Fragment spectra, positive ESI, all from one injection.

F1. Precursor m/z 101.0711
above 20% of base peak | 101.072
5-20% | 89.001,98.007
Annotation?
Composition C4H9N2O+; not identified further. A better scan would help confirm this. RT = 707 s

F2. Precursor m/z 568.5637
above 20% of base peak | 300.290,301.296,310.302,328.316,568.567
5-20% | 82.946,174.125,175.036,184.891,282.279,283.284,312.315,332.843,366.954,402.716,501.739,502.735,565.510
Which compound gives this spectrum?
Tentative composition C36H74NO3+. A better scan would help confirm this. RT = 707 s

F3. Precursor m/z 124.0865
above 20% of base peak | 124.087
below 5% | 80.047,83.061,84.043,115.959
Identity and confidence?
Composition C6H10N3+; not identified further. RT = 707 s

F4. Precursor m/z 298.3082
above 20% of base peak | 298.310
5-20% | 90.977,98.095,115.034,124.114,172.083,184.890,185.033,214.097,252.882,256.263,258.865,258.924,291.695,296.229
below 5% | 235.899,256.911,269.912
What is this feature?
Tentative composition C19H40NO+. A better scan would help confirm this. RT = 710 s

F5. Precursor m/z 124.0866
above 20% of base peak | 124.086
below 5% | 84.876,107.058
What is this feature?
Composition C6H10N3+; not identified further. A better scan would help confirm this. RT = 713 s

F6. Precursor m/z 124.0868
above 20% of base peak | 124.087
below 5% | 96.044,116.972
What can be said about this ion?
Composition C6H10N3+; not identified further. A better scan would help confirm this. RT = 714 s

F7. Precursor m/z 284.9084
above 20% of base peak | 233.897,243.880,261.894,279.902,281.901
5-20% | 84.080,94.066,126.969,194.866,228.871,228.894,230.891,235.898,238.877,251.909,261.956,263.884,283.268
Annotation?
Reads as inorganic or metal-containing ion. A better scan would help confirm this. (p = 0.69). RT = 715 s

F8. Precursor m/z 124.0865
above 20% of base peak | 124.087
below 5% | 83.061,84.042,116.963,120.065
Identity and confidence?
Tentative composition C6H10N3+. (p = 0.89). RT = 716 s.
Annotated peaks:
  m/z 124.087 C6H10N3+ (precursor)
  m/z 83.061 C4H7N2+ (C2H3N lost)

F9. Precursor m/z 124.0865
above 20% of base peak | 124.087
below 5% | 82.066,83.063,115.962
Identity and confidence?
Tentative composition C6H10N3+. RT = 717 s

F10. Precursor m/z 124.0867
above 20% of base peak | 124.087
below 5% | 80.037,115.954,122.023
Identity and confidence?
Ion C6H10N3+, likely [M+H]+ of C6H9N3; structure open. (p = 0.76). RT = 718 s.
Structure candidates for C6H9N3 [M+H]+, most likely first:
  Ampyzine, CN(C)c1cnccn1, p=0.14
  none of these, p=0.86

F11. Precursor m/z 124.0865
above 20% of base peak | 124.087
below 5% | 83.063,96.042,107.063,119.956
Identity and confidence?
Tentative composition C6H10N3+. RT = 719 s

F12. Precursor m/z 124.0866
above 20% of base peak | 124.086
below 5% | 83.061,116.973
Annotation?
Composition C6H10N3+; not identified further. A better scan would help confirm this. (p = 0.90). RT = 720 s.
Annotated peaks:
  m/z 124.086 C6H10N3+ (precursor)
  m/z 83.061 C4H7N2+ (C2H3N lost)

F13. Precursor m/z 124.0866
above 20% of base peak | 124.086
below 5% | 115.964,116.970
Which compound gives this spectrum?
Tentative composition C6H10N3+. A better scan would help confirm this. RT = 720 s

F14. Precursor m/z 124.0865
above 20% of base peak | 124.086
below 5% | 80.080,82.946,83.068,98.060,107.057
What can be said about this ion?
Composition C6H10N3+; not identified further. A better scan would help confirm this. RT = 721 s

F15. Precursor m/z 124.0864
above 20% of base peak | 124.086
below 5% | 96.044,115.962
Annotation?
Tentative composition C6H10N3+. A better scan would help confirm this. RT = 727 s

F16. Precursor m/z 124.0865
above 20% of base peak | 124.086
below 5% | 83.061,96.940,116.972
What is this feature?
Tentative composition C6H10N3+. RT = 729 s

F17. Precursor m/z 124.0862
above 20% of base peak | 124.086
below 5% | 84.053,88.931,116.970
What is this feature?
Composition C6H10N3+; not identified further. A better scan would help confirm this. RT = 733 s

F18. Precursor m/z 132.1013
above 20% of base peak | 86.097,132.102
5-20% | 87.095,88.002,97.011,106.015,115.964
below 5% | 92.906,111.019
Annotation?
[M+H]+ of C6H13NO2; a weak lead is Leucine, CC(C)CC(N)C(=O)O or something close to it. Likely class: Carboxylic acids and derivatives. (p = 0.53). RT = 734 s.
Annotated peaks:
  m/z 132.102 C6H14NO2+ (precursor)
  m/z 86.097 C5H12N+ (CH2O2 lost)
Structure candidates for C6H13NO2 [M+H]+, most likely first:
  Leucine, CC(C)CC(N)C(=O)O, p=0.53
  Isoleucine, CCC(C)C(N)C(=O)O, p=0.07
  none of these, p=0.40

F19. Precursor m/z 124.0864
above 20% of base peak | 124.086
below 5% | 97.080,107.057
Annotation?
Composition C6H10N3+; not identified further. A better scan would help confirm this. RT = 735 s

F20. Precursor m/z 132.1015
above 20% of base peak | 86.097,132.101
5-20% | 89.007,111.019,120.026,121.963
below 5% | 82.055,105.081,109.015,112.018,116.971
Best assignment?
Ion C6H14NO2+, likely [M+H]+ of C6H13NO2; structure open. Likely class: Carboxylic acids and derivatives. A better scan would help confirm this. (p = 0.92). RT = 735 s.
Annotated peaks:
  m/z 132.101 C6H14NO2+ (precursor)
  m/z 86.097 C5H12N+ (CH2O2 lost)
Structure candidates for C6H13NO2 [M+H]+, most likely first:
  Leucine, CC(C)CC(N)C(=O)O, p=0.16
  Isoleucine, CCC(C)C(N)C(=O)O, p=0.03
  none of these, p=0.81

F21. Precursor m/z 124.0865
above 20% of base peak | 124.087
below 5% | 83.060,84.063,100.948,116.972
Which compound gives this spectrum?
Tentative composition C6H10N3+. RT = 736 s

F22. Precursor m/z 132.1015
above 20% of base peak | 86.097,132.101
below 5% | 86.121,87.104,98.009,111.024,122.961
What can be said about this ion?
[M+H]+ of C6H13NO2; a weak lead is Leucine, CC(C)CC(N)C(=O)O or something close to it. Likely class: Carboxylic acids and derivatives. (p = 0.64). RT = 736 s.
Annotated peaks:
  m/z 132.101 C6H14NO2+ (precursor)
  m/z 86.097 C5H12N+ (CH2O2 lost)
Structure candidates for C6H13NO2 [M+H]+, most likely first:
  Leucine, CC(C)CC(N)C(=O)O, p=0.64
  Isoleucine, CCC(C)C(N)C(=O)O, p=0.06
  none of these, p=0.30

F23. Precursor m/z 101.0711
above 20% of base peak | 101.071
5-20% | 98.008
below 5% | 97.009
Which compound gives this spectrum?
Tentative composition C4H9N2O+. RT = 739 s

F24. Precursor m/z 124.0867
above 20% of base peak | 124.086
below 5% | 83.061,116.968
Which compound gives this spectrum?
Composition C6H10N3+; not identified further. A better scan would help confirm this. (p = 0.98). RT = 739 s.
Annotated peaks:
  m/z 124.086 C6H10N3+ (precursor)
  m/z 83.061 C4H7N2+ (C2H3N lost)

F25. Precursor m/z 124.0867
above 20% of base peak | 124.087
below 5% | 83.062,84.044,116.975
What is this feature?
Tentative composition C6H10N3+. RT = 740 s

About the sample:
Mass spectrometer: maXis
Run details: run type: blank; method: reverse phase C18, ESI positive, maXis Impact HD
Title: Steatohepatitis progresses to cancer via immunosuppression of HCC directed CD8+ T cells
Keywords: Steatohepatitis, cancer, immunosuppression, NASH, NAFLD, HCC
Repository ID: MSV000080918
